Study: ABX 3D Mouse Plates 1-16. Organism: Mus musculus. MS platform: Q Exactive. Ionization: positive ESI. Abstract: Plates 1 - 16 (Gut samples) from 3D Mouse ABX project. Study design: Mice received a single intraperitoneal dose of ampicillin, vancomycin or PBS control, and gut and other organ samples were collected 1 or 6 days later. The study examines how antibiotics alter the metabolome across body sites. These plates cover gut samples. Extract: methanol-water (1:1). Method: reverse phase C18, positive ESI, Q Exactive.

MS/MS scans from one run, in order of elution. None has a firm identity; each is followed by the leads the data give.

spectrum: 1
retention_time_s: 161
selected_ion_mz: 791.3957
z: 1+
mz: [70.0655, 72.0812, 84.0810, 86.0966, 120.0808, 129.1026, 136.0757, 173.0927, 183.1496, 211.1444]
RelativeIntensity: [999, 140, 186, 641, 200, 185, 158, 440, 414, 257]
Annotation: C36H55N8O12+; most likely C36H54N8O12 as [M+H]+. No structure assigned. Class: Polypeptides. Confidence 0.79.
Fragment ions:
211.1444 C11H19N2O2+
183.1496 C10H19N2O+
173.0927 C7H13N2O3+
136.0757 C8H10NO+
120.0808 C8H10N+
86.0966 C5H12N+
84.0810 C5H10N+
72.0812 C4H10N+
70.0655 C4H8N+

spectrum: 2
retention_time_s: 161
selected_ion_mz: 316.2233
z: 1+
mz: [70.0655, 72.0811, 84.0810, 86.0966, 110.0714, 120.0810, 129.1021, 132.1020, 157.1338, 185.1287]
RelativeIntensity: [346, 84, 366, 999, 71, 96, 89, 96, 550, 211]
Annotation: [M+H]+ of C15H29N3O4; a weak lead is Ala-Leu-Ile, CCC(C)C(NC(=O)C(CC(C)C)NC(=O)C(C)N)C(=O)O or something close to it. Confidence 0.51.
Fragment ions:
185.1287 C9H17N2O2+
157.1338 C8H17N2O+
132.1020 C6H14NO2+
120.0810 C8H10N+
110.0714 C5H8N3+
86.0966 C5H12N+
84.0810 C5H10N+
72.0811 C4H10N+
70.0655 C4H8N+

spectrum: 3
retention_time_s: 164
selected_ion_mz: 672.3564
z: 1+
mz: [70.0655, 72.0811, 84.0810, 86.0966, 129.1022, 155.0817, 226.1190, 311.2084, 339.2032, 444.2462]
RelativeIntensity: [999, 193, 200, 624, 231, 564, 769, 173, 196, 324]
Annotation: Best ion formula, uncertain: C29H50N7O11+. Confidence 0.62.
Fragment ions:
226.1190 C10H16N3O3+
155.0817 C7H11N2O2+
86.0966 C5H12N+
84.0810 C5H10N+
72.0811 C4H10N+
70.0655 C4H8N+

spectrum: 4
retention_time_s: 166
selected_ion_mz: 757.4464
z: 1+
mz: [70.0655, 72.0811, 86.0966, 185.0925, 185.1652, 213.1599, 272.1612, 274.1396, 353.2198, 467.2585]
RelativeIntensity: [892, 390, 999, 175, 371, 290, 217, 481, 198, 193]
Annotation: Best ion formula, uncertain: C34H61N8O11+. Confidence 0.66.
Fragment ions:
274.1396 C11H20N3O5+
213.1599 C11H21N2O2+
185.1652 C10H21N2O+
185.0925 C8H13N2O3+
86.0966 C5H12N+
72.0811 C4H10N+
70.0655 C4H8N+

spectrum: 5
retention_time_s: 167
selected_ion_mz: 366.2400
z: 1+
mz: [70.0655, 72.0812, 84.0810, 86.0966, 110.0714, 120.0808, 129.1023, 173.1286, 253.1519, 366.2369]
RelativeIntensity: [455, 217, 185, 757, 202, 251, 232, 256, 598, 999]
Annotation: Fragments with one fitting formula: 120.0808 C8H10N+, 110.0714 C5H8N3+, 86.0966 C5H12N+, 84.0810 C5H10N+, 72.0812 C4H10N+, 70.0655 C4H8N+. Often a marker: 120.0808 (phenylalanine immonium), 110.0714 (histidine immonium), 86.0966 (leucine or isoleucine immonium); isomers are possible. Formula: undetermined. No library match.

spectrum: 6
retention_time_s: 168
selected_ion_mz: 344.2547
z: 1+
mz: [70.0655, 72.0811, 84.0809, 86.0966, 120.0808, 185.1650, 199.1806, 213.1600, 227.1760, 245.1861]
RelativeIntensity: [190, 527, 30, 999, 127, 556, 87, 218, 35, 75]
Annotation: [M+H]+ of C17H33N3O4; a weak lead is Val-Leu-Ile, CCC(C)C(NC(=O)C(CC(C)C)NC(=O)C(N)C(C)C)C(=O)O or something close to it. Class: Polypeptides. Confidence 0.52.
Structure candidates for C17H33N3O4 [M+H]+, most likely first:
0.06 Val-Ile-Ile, CCC(C)C(NC(=O)C(NC(=O)C(N)C(C)C)C(C)CC)C(=O)O
0.04 Val-Ile-Leu, CCC(C)C(NC(=O)C(N)C(C)C)C(=O)NC(CC(C)C)C(=O)O
0.03 Val-Leu-Ile, CCC(C)C(NC(=O)C(CC(C)C)NC(=O)C(N)C(C)C)C(=O)O
0.87 none of these
Fragment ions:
245.1861 C12H25N2O3+
213.1600 C11H21N2O2+
199.1806 C11H23N2O+
185.1650 C10H21N2O+
120.0808 C8H10N+
86.0966 C5H12N+
72.0811 C4H10N+
70.0655 C4H8N+

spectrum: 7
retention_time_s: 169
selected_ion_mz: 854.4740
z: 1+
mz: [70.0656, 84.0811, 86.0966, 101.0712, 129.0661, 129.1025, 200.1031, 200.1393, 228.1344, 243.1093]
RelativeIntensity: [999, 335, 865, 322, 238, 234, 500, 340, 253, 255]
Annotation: C37H64N11O12+; most likely C37H63N11O12 as [M+H]+. No structure assigned. Confidence 0.88.
Fragment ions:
228.1344 C10H18N3O3+
200.1393 C9H18N3O2+
200.1031 C8H14N3O3+
129.0661 C5H9N2O2+
101.0712 C4H9N2O+
86.0966 C5H12N+
84.0811 C5H10N+
70.0656 C4H8N+

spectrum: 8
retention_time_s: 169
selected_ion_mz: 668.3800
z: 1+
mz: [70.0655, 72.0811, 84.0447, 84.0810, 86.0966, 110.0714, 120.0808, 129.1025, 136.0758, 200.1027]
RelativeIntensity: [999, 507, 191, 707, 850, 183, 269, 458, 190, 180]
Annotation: Fragments with one fitting formula: 136.0758 C8H10NO+, 120.0808 C8H10N+, 110.0714 C5H8N3+, 86.0966 C5H12N+, 84.0810 C5H10N+, 84.0447 C4H6NO+, 72.0811 C4H10N+, 70.0655 C4H8N+. Often a marker: 136.0758 (tyrosine immonium), 120.0808 (phenylalanine immonium), 110.0714 (histidine immonium); isomers are possible. Formula: undetermined. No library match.

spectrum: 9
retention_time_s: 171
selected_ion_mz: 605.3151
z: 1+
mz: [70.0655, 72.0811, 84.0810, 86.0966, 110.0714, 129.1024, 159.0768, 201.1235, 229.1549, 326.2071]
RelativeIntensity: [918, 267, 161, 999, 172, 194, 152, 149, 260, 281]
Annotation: C25H45N6O11+; most likely C25H44N6O11 as [M+H]+. No structure assigned. Confidence 0.78.
Fragment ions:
326.2071 C16H28N3O4+
229.1549 C11H21N2O3+
201.1235 C9H17N2O3+
159.0768 C6H11N2O3+
110.0714 C5H8N3+
86.0966 C5H12N+
84.0810 C5H10N+
72.0811 C4H10N+
70.0655 C4H8N+

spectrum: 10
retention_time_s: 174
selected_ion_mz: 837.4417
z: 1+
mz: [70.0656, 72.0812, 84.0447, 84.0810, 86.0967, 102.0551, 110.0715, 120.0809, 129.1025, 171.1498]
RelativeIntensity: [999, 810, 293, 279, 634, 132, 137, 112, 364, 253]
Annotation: Fragments with one fitting formula: 171.1498 C9H19N2O+, 120.0809 C8H10N+, 110.0715 C5H8N3+, 102.0551 C4H8NO2+, 86.0967 C5H12N+, 84.0810 C5H10N+, 84.0447 C4H6NO+, 72.0812 C4H10N+, 70.0656 C4H8N+. Often a marker: 86.0967 (leucine or isoleucine immonium), 84.0810 (lysine or pipecolate immonium), 84.0447 (glutamate or glutamine fragment); isomers are possible. Formula: undetermined. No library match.

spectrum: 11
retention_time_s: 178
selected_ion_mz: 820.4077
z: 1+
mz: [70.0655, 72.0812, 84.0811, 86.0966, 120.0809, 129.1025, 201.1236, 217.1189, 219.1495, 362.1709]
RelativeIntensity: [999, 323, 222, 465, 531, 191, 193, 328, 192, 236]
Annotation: Fragments with one fitting formula: 120.0809 C8H10N+, 86.0966 C5H12N+, 84.0811 C5H10N+, 72.0812 C4H10N+, 70.0655 C4H8N+. Often a marker: 120.0809 (phenylalanine immonium), 86.0966 (leucine or isoleucine immonium), 84.0811 (lysine or pipecolate immonium); isomers are possible. Formula: undetermined. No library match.

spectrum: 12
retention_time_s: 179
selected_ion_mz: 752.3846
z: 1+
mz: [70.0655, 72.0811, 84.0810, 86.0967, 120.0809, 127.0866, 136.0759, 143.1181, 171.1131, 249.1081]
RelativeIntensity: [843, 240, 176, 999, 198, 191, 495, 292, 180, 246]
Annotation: Fragments with one fitting formula: 171.1131 C8H15N2O2+, 143.1181 C7H15N2O+, 136.0759 C8H10NO+, 127.0866 C6H11N2O+, 120.0809 C8H10N+, 86.0967 C5H12N+, 84.0810 C5H10N+, 72.0811 C4H10N+, 70.0655 C4H8N+. Often a marker: 136.0759 (tyrosine immonium), 120.0809 (phenylalanine immonium), 86.0967 (leucine or isoleucine immonium); isomers are possible. Formula: undetermined. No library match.

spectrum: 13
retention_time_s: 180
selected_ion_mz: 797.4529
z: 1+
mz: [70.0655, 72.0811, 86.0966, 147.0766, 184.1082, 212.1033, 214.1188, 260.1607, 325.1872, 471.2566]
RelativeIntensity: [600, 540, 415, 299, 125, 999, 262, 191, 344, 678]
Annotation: C35H61N10O11+; most likely C35H60N10O11 as [M+H]+. No structure assigned. Class: Polypeptides. Confidence 0.77.
Fragment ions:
260.1607 C11H22N3O4+
214.1188 C9H16N3O3+
212.1033 C9H14N3O3+
184.1082 C8H14N3O2+
147.0766 C5H11N2O3+
86.0966 C5H12N+
72.0811 C4H10N+
70.0655 C4H8N+

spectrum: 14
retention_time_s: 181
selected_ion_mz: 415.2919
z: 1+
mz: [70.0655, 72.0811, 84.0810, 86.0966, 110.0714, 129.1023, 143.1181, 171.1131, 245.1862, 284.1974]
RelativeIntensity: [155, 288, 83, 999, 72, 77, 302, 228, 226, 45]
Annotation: [M+H]+ of C20H38N4O5; a weak lead is CC(C)CC(NC(=O)C(CC(C)C)NC(=O)C(NC(=O)C(C)N)C(C)C)C(=O)O or something close to it. Class: Polypeptides. Confidence 0.51.
Fragment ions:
284.1974 C14H26N3O3+
245.1862 C12H25N2O3+
171.1131 C8H15N2O2+
143.1181 C7H15N2O+
110.0714 C5H8N3+
86.0966 C5H12N+
84.0810 C5H10N+
72.0811 C4H10N+
70.0655 C4H8N+

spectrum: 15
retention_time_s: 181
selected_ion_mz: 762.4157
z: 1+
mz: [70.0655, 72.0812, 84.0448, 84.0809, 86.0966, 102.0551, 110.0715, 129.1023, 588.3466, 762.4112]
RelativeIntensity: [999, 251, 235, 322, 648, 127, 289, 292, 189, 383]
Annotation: Fragments with one fitting formula: 110.0715 C5H8N3+, 102.0551 C4H8NO2+, 86.0966 C5H12N+, 84.0809 C5H10N+, 84.0448 C4H6NO+, 72.0812 C4H10N+, 70.0655 C4H8N+. Often a marker: 110.0715 (histidine immonium), 86.0966 (leucine or isoleucine immonium), 84.0809 (lysine or pipecolate immonium); isomers are possible. Formula: undetermined. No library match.

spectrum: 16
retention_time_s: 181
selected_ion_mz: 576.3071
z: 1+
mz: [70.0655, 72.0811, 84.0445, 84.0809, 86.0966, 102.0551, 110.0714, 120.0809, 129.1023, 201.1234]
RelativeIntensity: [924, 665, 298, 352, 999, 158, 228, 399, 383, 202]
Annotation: C25H46N5O8S+; most likely C25H45N5O8S as [M+H]+. No structure assigned. Confidence 0.79.
Fragment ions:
201.1234 C9H17N2O3+
120.0809 C8H10N+
110.0714 C5H8N3+
102.0551 C4H8NO2+
86.0966 C5H12N+
84.0809 C5H10N+
84.0445 C4H6NO+
72.0811 C4H10N+
70.0655 C4H8N+

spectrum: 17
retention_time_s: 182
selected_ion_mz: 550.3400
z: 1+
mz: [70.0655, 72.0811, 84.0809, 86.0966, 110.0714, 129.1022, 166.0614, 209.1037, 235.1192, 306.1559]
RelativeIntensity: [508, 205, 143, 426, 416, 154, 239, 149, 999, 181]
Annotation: Fragments with one fitting formula: 110.0714 C5H8N3+, 86.0966 C5H12N+, 84.0809 C5H10N+, 72.0811 C4H10N+, 70.0655 C4H8N+. Often a marker: 110.0714 (histidine immonium), 86.0966 (leucine or isoleucine immonium), 70.0655 (proline immonium); isomers are possible. Formula: undetermined. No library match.

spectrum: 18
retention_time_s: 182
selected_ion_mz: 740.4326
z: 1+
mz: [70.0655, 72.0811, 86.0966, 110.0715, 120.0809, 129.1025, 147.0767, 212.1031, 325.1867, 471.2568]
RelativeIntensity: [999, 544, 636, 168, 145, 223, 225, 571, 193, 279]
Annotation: Fragments with one fitting formula: 147.0767 C5H11N2O3+, 120.0809 C8H10N+, 110.0715 C5H8N3+, 86.0966 C5H12N+, 72.0811 C4H10N+, 70.0655 C4H8N+. Often a marker: 110.0715 (histidine immonium), 86.0966 (leucine or isoleucine immonium), 70.0655 (proline immonium); isomers are possible. Formula: undetermined. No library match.

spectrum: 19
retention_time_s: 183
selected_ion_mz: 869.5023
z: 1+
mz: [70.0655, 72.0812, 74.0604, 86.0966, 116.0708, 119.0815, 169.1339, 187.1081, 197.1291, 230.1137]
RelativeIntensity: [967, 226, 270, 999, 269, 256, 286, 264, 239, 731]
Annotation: Fragments with one fitting formula: 169.1339 C9H17N2O+, 119.0815 C4H11N2O2+, 116.0708 C5H10NO2+, 86.0966 C5H12N+, 74.0604 C3H8NO+, 72.0812 C4H10N+, 70.0655 C4H8N+. Often a marker: 86.0966 (leucine or isoleucine immonium), 70.0655 (proline immonium); isomers are possible. Formula: undetermined. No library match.

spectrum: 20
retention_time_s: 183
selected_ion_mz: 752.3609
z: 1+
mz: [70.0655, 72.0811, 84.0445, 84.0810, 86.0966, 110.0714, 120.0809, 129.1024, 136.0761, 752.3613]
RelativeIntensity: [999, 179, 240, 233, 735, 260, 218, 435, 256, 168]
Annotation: Fragments with one fitting formula: 136.0761 C8H10NO+, 120.0809 C8H10N+, 110.0714 C5H8N3+, 86.0966 C5H12N+, 84.0810 C5H10N+, 84.0445 C4H6NO+, 72.0811 C4H10N+, 70.0655 C4H8N+. Often a marker: 136.0761 (tyrosine immonium), 120.0809 (phenylalanine immonium), 110.0714 (histidine immonium); isomers are possible. Ranked ion formulas (unconfirmed): C36H54N3O14+ (100% of fragment height). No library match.

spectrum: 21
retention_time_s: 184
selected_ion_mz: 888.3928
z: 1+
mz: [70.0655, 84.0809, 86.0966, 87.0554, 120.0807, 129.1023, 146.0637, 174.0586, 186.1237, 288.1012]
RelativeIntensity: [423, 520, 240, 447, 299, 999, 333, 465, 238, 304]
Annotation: C40H58N9O12S+; most likely C40H57N9O12S as [M+H]+. No structure assigned. Class: Carboxylic acids and derivatives. Confidence 0.85.
Fragment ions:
186.1237 C8H16N3O2+
174.0586 C7H12NO2S+
146.0637 C6H12NOS+
120.0807 C8H10N+
87.0554 C3H7N2O+
86.0966 C5H12N+
84.0809 C5H10N+
70.0655 C4H8N+

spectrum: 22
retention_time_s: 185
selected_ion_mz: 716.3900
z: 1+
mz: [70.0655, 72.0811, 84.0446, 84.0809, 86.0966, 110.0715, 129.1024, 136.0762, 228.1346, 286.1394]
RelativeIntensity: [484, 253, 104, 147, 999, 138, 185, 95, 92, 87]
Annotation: Fragments with one fitting formula: 136.0762 C8H10NO+, 110.0715 C5H8N3+, 86.0966 C5H12N+, 84.0809 C5H10N+, 84.0446 C4H6NO+, 72.0811 C4H10N+, 70.0655 C4H8N+. Often a marker: 86.0966 (leucine or isoleucine immonium), 70.0655 (proline immonium); isomers are possible. Ranked ion formulas (unconfirmed): C41H54N3O8+ (97% of fragment height). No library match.

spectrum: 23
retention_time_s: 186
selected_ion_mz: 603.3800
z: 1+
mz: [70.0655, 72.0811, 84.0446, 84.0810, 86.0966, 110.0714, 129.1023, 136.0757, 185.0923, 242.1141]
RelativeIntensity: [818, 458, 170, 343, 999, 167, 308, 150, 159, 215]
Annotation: Fragments with one fitting formula: 136.0757 C8H10NO+, 110.0714 C5H8N3+, 86.0966 C5H12N+, 84.0810 C5H10N+, 84.0446 C4H6NO+, 72.0811 C4H10N+, 70.0655 C4H8N+. Often a marker: 110.0714 (histidine immonium), 86.0966 (leucine or isoleucine immonium), 84.0810 (lysine or pipecolate immonium); isomers are possible. Formula: undetermined. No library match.

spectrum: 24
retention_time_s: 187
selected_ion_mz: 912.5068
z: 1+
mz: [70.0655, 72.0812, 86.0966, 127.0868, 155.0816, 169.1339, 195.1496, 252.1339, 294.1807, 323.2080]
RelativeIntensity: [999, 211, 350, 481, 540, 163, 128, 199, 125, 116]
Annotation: Fragments with one fitting formula: 169.1339 C9H17N2O+, 155.0816 C7H11N2O2+, 127.0868 C6H11N2O+, 86.0966 C5H12N+, 72.0812 C4H10N+, 70.0655 C4H8N+. Often a marker: 86.0966 (leucine or isoleucine immonium), 70.0655 (proline immonium); isomers are possible. Formula: undetermined. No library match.

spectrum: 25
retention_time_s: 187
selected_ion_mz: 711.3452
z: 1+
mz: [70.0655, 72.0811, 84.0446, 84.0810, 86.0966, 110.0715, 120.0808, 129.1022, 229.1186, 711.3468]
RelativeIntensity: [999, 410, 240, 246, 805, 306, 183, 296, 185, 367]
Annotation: Fragments with one fitting formula: 120.0808 C8H10N+, 110.0715 C5H8N3+, 86.0966 C5H12N+, 84.0810 C5H10N+, 84.0446 C4H6NO+, 72.0811 C4H10N+, 70.0655 C4H8N+. Often a marker: 120.0808 (phenylalanine immonium), 110.0715 (histidine immonium), 86.0966 (leucine or isoleucine immonium); isomers are possible. Formula: undetermined. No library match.

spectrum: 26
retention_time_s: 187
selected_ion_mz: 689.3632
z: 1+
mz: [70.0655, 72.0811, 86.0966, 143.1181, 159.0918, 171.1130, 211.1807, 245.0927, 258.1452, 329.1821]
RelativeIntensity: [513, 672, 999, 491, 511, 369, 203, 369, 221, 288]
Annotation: Best ion formula, uncertain: C32H49N8O9+. Confidence 0.59.
Fragment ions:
258.1452 C11H20N3O4+
245.0927 C13H13N2O3+
211.1807 C12H23N2O+
171.1130 C8H15N2O2+
159.0918 C10H11N2+
143.1181 C7H15N2O+
86.0966 C5H12N+
72.0811 C4H10N+
70.0655 C4H8N+

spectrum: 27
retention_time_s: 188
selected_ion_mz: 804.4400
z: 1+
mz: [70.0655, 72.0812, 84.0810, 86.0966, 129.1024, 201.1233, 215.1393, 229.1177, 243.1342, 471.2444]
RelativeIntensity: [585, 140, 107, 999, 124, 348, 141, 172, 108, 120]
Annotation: Fragments with one fitting formula: 86.0966 C5H12N+, 84.0810 C5H10N+, 72.0812 C4H10N+, 70.0655 C4H8N+. Often a marker: 86.0966 (leucine or isoleucine immonium), 70.0655 (proline immonium); isomers are possible. Formula: undetermined. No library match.

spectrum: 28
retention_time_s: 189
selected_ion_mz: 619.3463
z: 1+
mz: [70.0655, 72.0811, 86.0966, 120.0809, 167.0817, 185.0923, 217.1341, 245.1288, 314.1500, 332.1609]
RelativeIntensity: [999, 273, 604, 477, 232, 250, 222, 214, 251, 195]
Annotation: C30H47N6O8+; most likely C30H46N6O8 as [M+H]+. No structure assigned. Confidence 0.75.
Structure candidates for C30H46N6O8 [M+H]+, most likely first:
0.10 CC(C)CC(NC(=O)C(CO)NC(=O)C1CCCN1C(=O)C(N)Cc1ccccc1)C(=O)NC(C(=O)NCC(=O)O)C(C)C (in silico)
0.03 CCC(C)C(NC(=O)C(CO)NC(=O)C1CCCN1C(=O)C(N)Cc1ccccc1)C(=O)NC(C(=O)NCC(=O)O)C(C)C (in silico)
0.87 none of these
Fragment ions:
332.1609 C17H22N3O4+
314.1500 C17H20N3O3+
245.1288 C14H17N2O2+
217.1341 C13H17N2O+
185.0923 C8H13N2O3+
167.0817 C8H11N2O2+
120.0809 C8H10N+
86.0966 C5H12N+
72.0811 C4H10N+
70.0655 C4H8N+

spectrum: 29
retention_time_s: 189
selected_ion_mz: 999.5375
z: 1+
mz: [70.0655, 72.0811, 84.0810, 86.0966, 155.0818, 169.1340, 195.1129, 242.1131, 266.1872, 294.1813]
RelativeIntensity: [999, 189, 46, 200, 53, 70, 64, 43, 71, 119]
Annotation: Fragments with one fitting formula: 169.1340 C9H17N2O+, 155.0818 C7H11N2O2+, 86.0966 C5H12N+, 72.0811 C4H10N+, 70.0655 C4H8N+. Often a marker: 86.0966 (leucine or isoleucine immonium), 70.0655 (proline immonium); isomers are possible. Formula: undetermined. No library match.

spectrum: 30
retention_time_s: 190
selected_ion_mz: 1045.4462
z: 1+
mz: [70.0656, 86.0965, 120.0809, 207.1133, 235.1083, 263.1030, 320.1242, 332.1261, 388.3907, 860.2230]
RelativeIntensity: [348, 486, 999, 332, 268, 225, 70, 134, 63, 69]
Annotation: Best ion formula, uncertain: C46H65N10O18+. Confidence 0.63.
Fragment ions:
388.3907 C22H50N3O2+
320.1242 C15H18N3O5+
263.1030 C13H15N2O4+
235.1083 C12H15N2O3+
207.1133 C11H15N2O2+
120.0809 C8H10N+
86.0965 C5H12N+
70.0656 C4H8N+

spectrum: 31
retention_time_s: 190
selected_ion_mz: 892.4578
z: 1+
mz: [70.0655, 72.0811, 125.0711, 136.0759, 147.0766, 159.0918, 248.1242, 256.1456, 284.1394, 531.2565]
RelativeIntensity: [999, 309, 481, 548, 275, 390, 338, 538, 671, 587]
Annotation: Likely CC(C)C(N)C(=O)NC(C(=O)NC(Cc1ccc(O)cc1)C(=O)N1CCCC1C(=O)NC(Cc1c[nH]c2ccccc12)C(=O)NC(C(=O)NC(CCC(N)=O)C(=O)O)C(C)O)C(C)C or a close isomer (C44H61N9O11, [M+H]+). Class: Polypeptides. Confidence 0.77.
Structure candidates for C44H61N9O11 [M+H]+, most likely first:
0.77 CC(C)C(N)C(=O)NC(C(=O)NC(Cc1ccc(O)cc1)C(=O)N1CCCC1C(=O)NC(Cc1c[nH]c2ccccc12)C(=O)NC(C(=O)NC(CCC(N)=O)C(=O)O)C(C)O)C(C)C
0.23 none of these
Fragment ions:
284.1394 C16H18N3O2+
256.1456 C15H18N3O+
248.1242 C9H18N3O5+
159.0918 C10H11N2+
147.0766 C5H11N2O3+
136.0759 C8H10NO+
125.0711 C6H9N2O+
72.0811 C4H10N+
70.0655 C4H8N+

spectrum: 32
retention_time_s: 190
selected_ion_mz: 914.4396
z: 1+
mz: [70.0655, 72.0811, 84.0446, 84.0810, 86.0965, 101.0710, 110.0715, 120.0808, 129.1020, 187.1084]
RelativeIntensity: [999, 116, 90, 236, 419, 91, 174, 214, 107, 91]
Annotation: Likely CC(C)C(N)C(=O)NC(C(=O)NC(Cc1ccc(O)cc1)C(=O)N1CCCC1C(=O)NC(Cc1c[nH]c2ccccc12)C(=O)NC(C(=O)NC(CCC(N)=O)C(=O)O)C(C)O)C(C)C or a close isomer (C44H61N9O11, [M+Na]+). Another ion of the same compound would help confirm this. Confidence 0.72.
Fragment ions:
187.1084 C8H15N2O3+
120.0808 C8H10N+
110.0715 C5H8N3+
101.0710 C4H9N2O+
86.0965 C5H12N+
84.0810 C5H10N+
84.0446 C4H6NO+
72.0811 C4H10N+
70.0655 C4H8N+

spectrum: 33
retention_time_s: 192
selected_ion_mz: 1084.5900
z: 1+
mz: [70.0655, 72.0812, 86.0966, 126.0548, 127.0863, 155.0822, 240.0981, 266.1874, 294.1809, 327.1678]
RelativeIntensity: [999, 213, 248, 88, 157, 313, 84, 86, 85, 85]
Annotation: Fragments with one fitting formula: 86.0966 C5H12N+, 72.0812 C4H10N+, 70.0655 C4H8N+. Often a marker: 86.0966 (leucine or isoleucine immonium), 70.0655 (proline immonium); isomers are possible. Formula: undetermined. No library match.

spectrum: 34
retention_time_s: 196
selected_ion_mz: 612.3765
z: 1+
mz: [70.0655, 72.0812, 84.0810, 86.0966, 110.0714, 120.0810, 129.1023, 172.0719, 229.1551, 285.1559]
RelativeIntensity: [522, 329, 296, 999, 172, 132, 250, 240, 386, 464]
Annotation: Fragments with one fitting formula: 172.0719 C6H10N3O3+, 120.0810 C8H10N+, 110.0714 C5H8N3+, 86.0966 C5H12N+, 84.0810 C5H10N+, 72.0812 C4H10N+, 70.0655 C4H8N+. Often a marker: 110.0714 (histidine immonium), 86.0966 (leucine or isoleucine immonium), 84.0810 (lysine or pipecolate immonium); isomers are possible. Formula: undetermined. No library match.
